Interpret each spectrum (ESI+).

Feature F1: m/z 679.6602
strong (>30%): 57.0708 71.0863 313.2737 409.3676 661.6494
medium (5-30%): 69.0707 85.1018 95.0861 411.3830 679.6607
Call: Tentative composition C44H87O4+. Class: Glycerolipids. Elutes at 1330 s.
Peak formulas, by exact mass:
  m/z 57.0708 C4H9+
  m/z 69.0707 C5H9+
  m/z 71.0863 C5H11+
  m/z 85.1018 C6H13+
  m/z 95.0861 C7H11+
  m/z 409.3676 C26H49O3+
  m/z 661.6494 C44H85O3+ (loss of H2O)
  m/z 679.6607 C44H87O4+ (precursor)

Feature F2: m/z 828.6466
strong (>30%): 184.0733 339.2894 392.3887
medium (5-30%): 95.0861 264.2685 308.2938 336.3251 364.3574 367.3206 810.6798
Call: Likely formula C47H90NO8P ([M+H]+, ion C47H91NO8P+). Class: Glycerophospholipids. Elutes at 1330 s.
Peak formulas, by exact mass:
  m/z 95.0861 C7H11+
  m/z 339.2894 C21H39O3+
  m/z 364.3574 C24H46NO+
  m/z 367.3206 C23H43O3+
  m/z 392.3887 C26H50NO+

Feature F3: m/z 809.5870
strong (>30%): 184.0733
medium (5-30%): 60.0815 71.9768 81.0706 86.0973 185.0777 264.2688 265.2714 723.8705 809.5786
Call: Small ions: 86.0973 C5H12N+, 81.0706 C6H9+, 60.0815 C3H10N+. Elutes at 1331 s.

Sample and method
Species: Mus musculus
Instrument: Q Exactive
Material: whole brain
Method: reverse phase LC, Q Exactive, positive mode
Genotype: wild type
Extract: chloroform lipid extract, 3x diluted
Dataset: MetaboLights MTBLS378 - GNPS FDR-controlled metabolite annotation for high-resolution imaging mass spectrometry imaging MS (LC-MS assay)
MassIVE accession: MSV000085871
